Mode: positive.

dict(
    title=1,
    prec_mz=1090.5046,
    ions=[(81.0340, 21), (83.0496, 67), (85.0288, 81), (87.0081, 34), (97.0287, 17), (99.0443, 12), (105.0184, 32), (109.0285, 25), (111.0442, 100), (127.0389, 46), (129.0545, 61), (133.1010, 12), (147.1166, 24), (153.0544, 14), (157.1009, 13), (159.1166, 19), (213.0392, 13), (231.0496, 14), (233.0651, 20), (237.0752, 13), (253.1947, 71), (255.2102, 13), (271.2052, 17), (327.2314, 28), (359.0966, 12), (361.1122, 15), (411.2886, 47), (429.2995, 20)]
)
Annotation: Ion formula probably C51H80NO24+. (p = 0.57). Collision energy 27.5.
Annotated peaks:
m/z 429.2995 C27H41O4+
m/z 411.2886 C27H39O3+
m/z 361.1122 C15H21O10+
m/z 359.0966 C15H19O10+
m/z 327.2314 C22H31O2+
m/z 271.2052 C19H27O+
m/z 255.2102 C19H27+
m/z 253.1947 C19H25+
m/z 237.0752 C12H13O5+
m/z 233.0651 C9H13O7+
m/z 231.0496 C9H11O7+
m/z 213.0392 C9H9O6+
m/z 159.1166 C12H15+
m/z 157.1009 C12H13+
m/z 153.0544 C8H9O3+
m/z 147.1166 C11H15+
m/z 133.1010 C10H13+
m/z 129.0545 C6H9O3+
m/z 127.0389 C6H7O3+
m/z 111.0442 C6H7O2+
m/z 109.0285 C6H5O2+
m/z 105.0184 C3H5O4+
m/z 99.0443 C5H7O2+
m/z 97.0287 C5H5O2+
m/z 87.0081 C3H3O3+
m/z 85.0288 C4H5O2+
m/z 83.0496 C5H7O+
m/z 81.0340 C5H5O+

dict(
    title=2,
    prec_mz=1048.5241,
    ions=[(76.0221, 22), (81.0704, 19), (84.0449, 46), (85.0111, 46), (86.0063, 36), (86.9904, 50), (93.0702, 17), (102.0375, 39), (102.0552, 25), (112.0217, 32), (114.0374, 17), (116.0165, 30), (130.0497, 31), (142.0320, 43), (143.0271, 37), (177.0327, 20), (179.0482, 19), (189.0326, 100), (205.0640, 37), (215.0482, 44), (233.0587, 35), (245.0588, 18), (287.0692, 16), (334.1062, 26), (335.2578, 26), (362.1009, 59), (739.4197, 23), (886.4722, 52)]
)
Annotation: Neutral losses: C6H10O5 to 886.4722. By mass alone: 130.0497 C5H8NO3+, 102.0552 C4H8NO2+, 93.0702 C7H9+, 84.0449 C4H6NO+, 81.0704 C6H9+. Possible markers: 84.0449 (glutamate or glutamine fragment). Collision energy 27.5.

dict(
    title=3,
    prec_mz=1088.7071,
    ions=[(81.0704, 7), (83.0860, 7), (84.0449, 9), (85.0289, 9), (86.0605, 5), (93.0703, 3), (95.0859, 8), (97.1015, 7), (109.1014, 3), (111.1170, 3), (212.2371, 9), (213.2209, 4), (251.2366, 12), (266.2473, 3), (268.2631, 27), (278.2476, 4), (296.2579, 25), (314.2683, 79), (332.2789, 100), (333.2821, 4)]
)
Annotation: By mass alone: 97.1015 C7H13+, 95.0859 C7H11+, 86.0605 C4H8NO+, 85.0289 C4H5O2+, 84.0449 C4H6NO+, 83.0860 C6H11+, 81.0704 C6H9+. Collision energy 27.5.

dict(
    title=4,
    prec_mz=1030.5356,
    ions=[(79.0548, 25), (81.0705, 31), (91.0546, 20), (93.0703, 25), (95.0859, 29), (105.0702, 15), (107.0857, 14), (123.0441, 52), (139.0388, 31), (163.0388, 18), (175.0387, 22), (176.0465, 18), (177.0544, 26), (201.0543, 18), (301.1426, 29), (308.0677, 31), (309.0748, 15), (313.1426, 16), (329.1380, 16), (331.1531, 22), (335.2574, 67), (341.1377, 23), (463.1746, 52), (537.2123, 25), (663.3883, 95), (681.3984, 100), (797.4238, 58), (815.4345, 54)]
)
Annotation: By mass alone: 139.0388 C7H7O3+, 123.0441 C7H7O2+, 107.0857 C8H11+, 105.0702 C8H9+, 95.0859 C7H11+, 93.0703 C7H9+, 91.0546 C7H7+, 81.0705 C6H9+, 79.0548 C6H7+. Possible markers: 91.0546 (benzyl or tropylium). Collision energy 27.5.

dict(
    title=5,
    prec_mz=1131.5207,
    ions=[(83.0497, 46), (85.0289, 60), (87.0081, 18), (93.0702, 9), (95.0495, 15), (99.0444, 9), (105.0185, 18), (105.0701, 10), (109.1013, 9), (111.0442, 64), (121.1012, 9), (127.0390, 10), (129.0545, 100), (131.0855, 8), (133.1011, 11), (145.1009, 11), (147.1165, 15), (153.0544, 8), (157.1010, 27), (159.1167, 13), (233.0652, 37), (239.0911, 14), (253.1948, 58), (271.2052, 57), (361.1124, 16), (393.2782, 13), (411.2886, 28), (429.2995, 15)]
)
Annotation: Ion formula probably C54H83O25+. (p = 0.83). Collision energy 27.5.
Annotated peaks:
m/z 429.2995 C27H41O4+
m/z 411.2886 C27H39O3+
m/z 393.2782 C27H37O2+
m/z 361.1124 C15H21O10+
m/z 271.2052 C19H27O+
m/z 253.1948 C19H25+
m/z 239.0911 C12H15O5+
m/z 233.0652 C9H13O7+
m/z 159.1167 C12H15+
m/z 157.1010 C12H13+
m/z 153.0544 C8H9O3+
m/z 147.1165 C11H15+
m/z 145.1009 C11H13+
m/z 133.1011 C10H13+
m/z 131.0855 C10H11+
m/z 129.0545 C6H9O3+
m/z 127.0390 C6H7O3+
m/z 121.1012 C9H13+
m/z 111.0442 C6H7O2+
m/z 109.1013 C8H13+
m/z 105.0701 C8H9+
m/z 105.0185 C3H5O4+
m/z 99.0444 C5H7O2+
m/z 95.0495 C6H7O+
m/z 93.0702 C7H9+
m/z 87.0081 C3H3O3+
m/z 85.0289 C4H5O2+
m/z 83.0497 C5H7O+

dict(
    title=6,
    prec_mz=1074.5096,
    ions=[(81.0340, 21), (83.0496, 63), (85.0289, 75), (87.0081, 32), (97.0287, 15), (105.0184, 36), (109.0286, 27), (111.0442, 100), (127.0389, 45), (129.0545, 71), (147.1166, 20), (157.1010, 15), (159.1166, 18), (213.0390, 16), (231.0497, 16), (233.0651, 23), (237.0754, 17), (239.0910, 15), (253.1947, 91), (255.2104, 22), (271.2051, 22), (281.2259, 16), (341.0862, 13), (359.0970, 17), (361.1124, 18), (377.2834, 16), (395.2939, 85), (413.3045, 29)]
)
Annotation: C51H80NO23+; most likely C51H76O23 as [M+NH4]+. No structure assigned. (p = 0.77). Collision energy 27.5.
Annotated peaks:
m/z 413.3045 C27H41O3+
m/z 395.2939 C27H39O2+
m/z 377.2834 C27H37O+
m/z 361.1124 C15H21O10+
m/z 359.0970 C15H19O10+
m/z 341.0862 C15H17O9+
m/z 281.2259 C21H29+
m/z 271.2051 C19H27O+
m/z 255.2104 C19H27+
m/z 253.1947 C19H25+
m/z 239.0910 C12H15O5+
m/z 237.0754 C12H13O5+
m/z 233.0651 C9H13O7+
m/z 231.0497 C9H11O7+
m/z 213.0390 C9H9O6+
m/z 159.1166 C12H15+
m/z 157.1010 C12H13+
m/z 147.1166 C11H15+
m/z 129.0545 C6H9O3+
m/z 127.0389 C6H7O3+
m/z 111.0442 C6H7O2+
m/z 109.0286 C6H5O2+
m/z 105.0184 C3H5O4+
m/z 97.0287 C5H5O2+
m/z 87.0081 C3H3O3+
m/z 85.0289 C4H5O2+
m/z 83.0496 C5H7O+
m/z 81.0340 C5H5O+

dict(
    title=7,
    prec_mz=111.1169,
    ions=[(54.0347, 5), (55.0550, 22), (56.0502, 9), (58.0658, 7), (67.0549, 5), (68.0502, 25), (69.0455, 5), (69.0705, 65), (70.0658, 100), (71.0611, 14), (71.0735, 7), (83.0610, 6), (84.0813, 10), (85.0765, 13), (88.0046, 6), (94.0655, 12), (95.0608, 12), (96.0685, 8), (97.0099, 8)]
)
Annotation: Neutral losses: C3H6 to 69.0705, C4H8 to 55.0550. By mass alone: 67.0549 C5H7+. Collision energy 27.5.

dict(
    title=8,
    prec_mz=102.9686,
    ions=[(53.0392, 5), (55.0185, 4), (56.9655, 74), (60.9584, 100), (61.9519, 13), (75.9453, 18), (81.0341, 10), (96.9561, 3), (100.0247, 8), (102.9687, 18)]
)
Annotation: Likely inorganic or metal-containing ion. (p = 0.80). Collision energy 27.5.

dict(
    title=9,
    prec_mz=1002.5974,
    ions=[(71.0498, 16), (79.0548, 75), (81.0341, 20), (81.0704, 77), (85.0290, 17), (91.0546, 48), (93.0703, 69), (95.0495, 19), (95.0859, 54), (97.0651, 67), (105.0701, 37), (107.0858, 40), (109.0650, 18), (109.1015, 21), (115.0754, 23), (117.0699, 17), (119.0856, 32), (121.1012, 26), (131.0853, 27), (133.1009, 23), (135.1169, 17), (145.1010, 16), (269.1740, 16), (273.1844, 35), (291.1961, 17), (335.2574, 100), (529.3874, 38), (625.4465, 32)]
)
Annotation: C51H88NO18+; most likely C51H84O18 as [M+NH4]+. No structure assigned. (p = 0.77). Collision energy 27.5.
Annotated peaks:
m/z 625.4465 C39H61O6+
m/z 335.2574 C21H35O3+
m/z 291.1961 C18H27O3+
m/z 273.1844 C18H25O2+
m/z 269.1740 C15H25O4+
m/z 145.1010 C11H13+
m/z 135.1169 C10H15+
m/z 133.1009 C10H13+
m/z 131.0853 C10H11+
m/z 121.1012 C9H13+
m/z 119.0856 C9H11+
m/z 117.0699 C9H9+
m/z 115.0754 C6H11O2+
m/z 109.1015 C8H13+
m/z 109.0650 C7H9O+
m/z 107.0858 C8H11+
m/z 105.0701 C8H9+
m/z 97.0651 C6H9O+
m/z 95.0859 C7H11+
m/z 95.0495 C6H7O+
m/z 93.0703 C7H9+
m/z 91.0546 C7H7+
m/z 85.0290 C4H5O2+
m/z 81.0704 C6H9+
m/z 81.0341 C5H5O+
m/z 79.0548 C6H7+
m/z 71.0498 C4H7O+

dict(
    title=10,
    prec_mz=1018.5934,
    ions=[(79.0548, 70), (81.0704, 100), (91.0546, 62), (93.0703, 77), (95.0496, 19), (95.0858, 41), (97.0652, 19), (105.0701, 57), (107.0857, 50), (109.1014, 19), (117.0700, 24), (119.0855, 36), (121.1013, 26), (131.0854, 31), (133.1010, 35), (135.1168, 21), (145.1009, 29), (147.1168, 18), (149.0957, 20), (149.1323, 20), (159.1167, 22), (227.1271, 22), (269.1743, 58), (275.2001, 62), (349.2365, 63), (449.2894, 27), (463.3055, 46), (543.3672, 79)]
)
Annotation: Ion formula probably C51H88NO19+. (p = 0.56). Collision energy 27.5.
Annotated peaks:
m/z 463.3055 C27H43O6+
m/z 449.2894 C26H41O6+
m/z 349.2365 C21H33O4+
m/z 275.2001 C18H27O2+
m/z 269.1743 C15H25O4+
m/z 227.1271 C12H19O4+
m/z 159.1167 C12H15+
m/z 149.1323 C11H17+
m/z 149.0957 C10H13O+
m/z 147.1168 C11H15+
m/z 145.1009 C11H13+
m/z 135.1168 C10H15+
m/z 133.1010 C10H13+
m/z 131.0854 C10H11+
m/z 121.1013 C9H13+
m/z 119.0855 C9H11+
m/z 117.0700 C9H9+
m/z 109.1014 C8H13+
m/z 107.0857 C8H11+
m/z 105.0701 C8H9+
m/z 97.0652 C6H9O+
m/z 95.0858 C7H11+
m/z 95.0496 C6H7O+
m/z 93.0703 C7H9+
m/z 91.0546 C7H7+
m/z 81.0704 C6H9+
m/z 79.0548 C6H7+

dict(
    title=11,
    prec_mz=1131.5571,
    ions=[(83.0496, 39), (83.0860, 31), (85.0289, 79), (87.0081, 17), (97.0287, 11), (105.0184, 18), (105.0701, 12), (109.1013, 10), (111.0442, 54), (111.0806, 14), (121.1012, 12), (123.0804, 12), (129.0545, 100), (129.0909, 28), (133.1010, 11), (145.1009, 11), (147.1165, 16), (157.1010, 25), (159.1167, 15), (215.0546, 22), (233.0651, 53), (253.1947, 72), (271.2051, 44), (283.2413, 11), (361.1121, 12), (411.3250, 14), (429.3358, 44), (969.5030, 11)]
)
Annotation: C55H87O24+; most likely C55H86O24 as [M+H]+. No structure assigned. (p = 0.81). Collision energy 27.5.
Annotated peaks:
m/z 969.5030 C49H77O19+ (C6H10O5 lost)
m/z 429.3358 C28H45O3+
m/z 411.3250 C28H43O2+
m/z 361.1121 C15H21O10+
m/z 283.2413 C21H31+
m/z 271.2051 C19H27O+
m/z 253.1947 C19H25+
m/z 233.0651 C9H13O7+
m/z 215.0546 C9H11O6+
m/z 159.1167 C12H15+
m/z 157.1010 C12H13+
m/z 147.1165 C11H15+
m/z 145.1009 C11H13+
m/z 133.1010 C10H13+
m/z 129.0909 C7H13O2+
m/z 129.0545 C6H9O3+
m/z 123.0804 C8H11O+
m/z 121.1012 C9H13+
m/z 111.0806 C7H11O+
m/z 111.0442 C6H7O2+
m/z 109.1013 C8H13+
m/z 105.0701 C8H9+
m/z 105.0184 C3H5O4+
m/z 97.0287 C5H5O2+
m/z 87.0081 C3H3O3+
m/z 85.0289 C4H5O2+
m/z 83.0860 C6H11+
m/z 83.0496 C5H7O+

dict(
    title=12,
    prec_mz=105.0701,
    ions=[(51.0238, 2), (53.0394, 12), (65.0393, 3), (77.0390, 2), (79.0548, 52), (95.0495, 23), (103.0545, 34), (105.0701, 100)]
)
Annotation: By mass alone: 103.0545 C8H7+, 79.0548 C6H7+. Collision energy 27.5.

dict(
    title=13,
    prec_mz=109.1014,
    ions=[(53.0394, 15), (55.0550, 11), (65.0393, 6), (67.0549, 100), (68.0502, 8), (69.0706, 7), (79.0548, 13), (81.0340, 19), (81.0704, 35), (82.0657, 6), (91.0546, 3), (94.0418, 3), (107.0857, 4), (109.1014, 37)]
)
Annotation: Neutral losses: C2H4 to 81.0704, C3H6 to 67.0549, C4H8 to 53.0394. By mass alone: 81.0704 C6H9+, 79.0548 C6H7+. Collision energy 27.5.

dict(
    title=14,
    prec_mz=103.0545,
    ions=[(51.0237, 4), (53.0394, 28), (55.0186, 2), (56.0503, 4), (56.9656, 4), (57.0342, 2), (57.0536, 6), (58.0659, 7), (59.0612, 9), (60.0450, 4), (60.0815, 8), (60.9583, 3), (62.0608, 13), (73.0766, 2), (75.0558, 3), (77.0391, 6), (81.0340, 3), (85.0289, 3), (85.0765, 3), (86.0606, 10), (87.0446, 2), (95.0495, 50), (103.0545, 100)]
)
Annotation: Ion formula probably C8H7+. This spectrum alone may not be enough to confirm it. Collision energy 27.5.

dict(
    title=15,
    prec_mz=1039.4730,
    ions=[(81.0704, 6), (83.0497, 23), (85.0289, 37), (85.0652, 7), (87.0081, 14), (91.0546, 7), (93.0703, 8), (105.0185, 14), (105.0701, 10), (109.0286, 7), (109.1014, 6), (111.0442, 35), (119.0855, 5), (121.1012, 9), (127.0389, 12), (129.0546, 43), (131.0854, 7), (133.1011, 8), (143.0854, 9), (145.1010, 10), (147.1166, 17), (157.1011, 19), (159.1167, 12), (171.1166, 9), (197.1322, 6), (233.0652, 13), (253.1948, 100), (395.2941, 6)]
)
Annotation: By mass alone: 171.1166 C13H15+, 159.1167 C12H15+, 157.1011 C12H13+, 147.1166 C11H15+, 145.1010 C11H13+, 143.0854 C11H11+, 133.1011 C10H13+, 131.0854 C10H11+, 129.0546 C6H9O3+, 127.0389 C6H7O3+, 121.1012 C9H13+, 119.0855 C9H11+, 111.0442 C6H7O2+, 109.1014 C8H13+, 109.0286 C6H5O2+, 105.0701 C8H9+, 105.0185 C3H5O4+, 93.0703 C7H9+, 91.0546 C7H7+, 87.0081 C3H3O3+, 85.0652 C5H9O+, 85.0289 C4H5O2+, 83.0497 C5H7O+, 81.0704 C6H9+. Collision energy 27.5.

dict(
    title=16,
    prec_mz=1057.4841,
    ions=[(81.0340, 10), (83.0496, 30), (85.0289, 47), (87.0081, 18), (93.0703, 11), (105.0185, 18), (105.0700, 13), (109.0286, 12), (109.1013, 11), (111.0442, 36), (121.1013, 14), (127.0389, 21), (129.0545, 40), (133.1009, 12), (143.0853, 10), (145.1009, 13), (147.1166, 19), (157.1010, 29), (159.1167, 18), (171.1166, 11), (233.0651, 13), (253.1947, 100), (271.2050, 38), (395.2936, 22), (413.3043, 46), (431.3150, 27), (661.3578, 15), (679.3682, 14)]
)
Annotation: Ion formula probably C51H77O23+. (p = 0.63). Collision energy 27.5.
Annotated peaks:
m/z 679.3682 C36H55O12+
m/z 661.3578 C36H53O11+
m/z 431.3150 C27H43O4+
m/z 413.3043 C27H41O3+
m/z 395.2936 C27H39O2+
m/z 271.2050 C19H27O+
m/z 253.1947 C19H25+
m/z 233.0651 C9H13O7+
m/z 171.1166 C13H15+
m/z 159.1167 C12H15+
m/z 157.1010 C12H13+
m/z 147.1166 C11H15+
m/z 145.1009 C11H13+
m/z 143.0853 C11H11+
m/z 133.1009 C10H13+
m/z 129.0545 C6H9O3+
m/z 127.0389 C6H7O3+
m/z 121.1013 C9H13+
m/z 111.0442 C6H7O2+
m/z 109.1013 C8H13+
m/z 109.0286 C6H5O2+
m/z 105.0700 C8H9+
m/z 105.0185 C3H5O4+
m/z 93.0703 C7H9+
m/z 87.0081 C3H3O3+
m/z 85.0289 C4H5O2+
m/z 83.0496 C5H7O+
m/z 81.0340 C5H5O+

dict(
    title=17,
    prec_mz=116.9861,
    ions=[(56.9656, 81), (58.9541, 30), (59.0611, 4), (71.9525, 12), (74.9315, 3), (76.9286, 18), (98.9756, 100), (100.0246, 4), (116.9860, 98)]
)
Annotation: Likely inorganic or metal-containing ion. (p = 0.80). Collision energy 27.5.

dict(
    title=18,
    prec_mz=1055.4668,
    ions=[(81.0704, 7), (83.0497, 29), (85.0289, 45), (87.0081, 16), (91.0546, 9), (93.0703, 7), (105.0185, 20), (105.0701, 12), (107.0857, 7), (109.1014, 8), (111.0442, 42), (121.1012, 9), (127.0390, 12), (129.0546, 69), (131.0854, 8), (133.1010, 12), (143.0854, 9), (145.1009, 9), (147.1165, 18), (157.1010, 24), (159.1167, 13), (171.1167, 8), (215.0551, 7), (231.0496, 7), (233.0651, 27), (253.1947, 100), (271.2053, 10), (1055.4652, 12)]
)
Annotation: By mass alone: 171.1167 C13H15+, 159.1167 C12H15+, 157.1010 C12H13+, 147.1165 C11H15+, 145.1009 C11H13+, 143.0854 C11H11+, 133.1010 C10H13+, 131.0854 C10H11+, 129.0546 C6H9O3+, 127.0390 C6H7O3+, 121.1012 C9H13+, 111.0442 C6H7O2+, 109.1014 C8H13+, 107.0857 C8H11+, 105.0701 C8H9+, 105.0185 C3H5O4+, 93.0703 C7H9+, 91.0546 C7H7+, 87.0081 C3H3O3+, 85.0289 C4H5O2+, 83.0497 C5H7O+, 81.0704 C6H9+. Collision energy 27.5.

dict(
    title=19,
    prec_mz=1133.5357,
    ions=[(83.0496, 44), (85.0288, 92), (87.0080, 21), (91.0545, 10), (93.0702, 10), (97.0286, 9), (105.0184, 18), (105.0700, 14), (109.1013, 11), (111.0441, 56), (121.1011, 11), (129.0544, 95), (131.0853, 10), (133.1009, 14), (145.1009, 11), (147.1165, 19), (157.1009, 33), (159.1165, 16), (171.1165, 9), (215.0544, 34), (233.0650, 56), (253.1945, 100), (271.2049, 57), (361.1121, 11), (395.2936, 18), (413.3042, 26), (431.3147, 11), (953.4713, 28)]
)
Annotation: Ion formula probably C54H85O25+. (p = 0.86). Collision energy 27.5.
Annotated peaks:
m/z 953.4713 C48H73O19+ (C6H12O6 lost)
m/z 431.3147 C27H43O4+
m/z 413.3042 C27H41O3+
m/z 395.2936 C27H39O2+
m/z 361.1121 C15H21O10+
m/z 271.2049 C19H27O+
m/z 253.1945 C19H25+
m/z 233.0650 C9H13O7+
m/z 215.0544 C9H11O6+
m/z 171.1165 C13H15+
m/z 159.1165 C12H15+
m/z 157.1009 C12H13+
m/z 147.1165 C11H15+
m/z 145.1009 C11H13+
m/z 133.1009 C10H13+
m/z 131.0853 C10H11+
m/z 129.0544 C6H9O3+
m/z 121.1011 C9H13+
m/z 111.0441 C6H7O2+
m/z 109.1013 C8H13+
m/z 105.0700 C8H9+
m/z 105.0184 C3H5O4+
m/z 97.0286 C5H5O2+
m/z 93.0702 C7H9+
m/z 91.0545 C7H7+
m/z 87.0080 C3H3O3+
m/z 85.0288 C4H5O2+
m/z 83.0496 C5H7O+

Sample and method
Study organism: Dioscorea bulbifera
MS platform: Q Exactive
Study: Reference metabolome of Dioscorea bulbifera, several tissues, redundant spectra removed
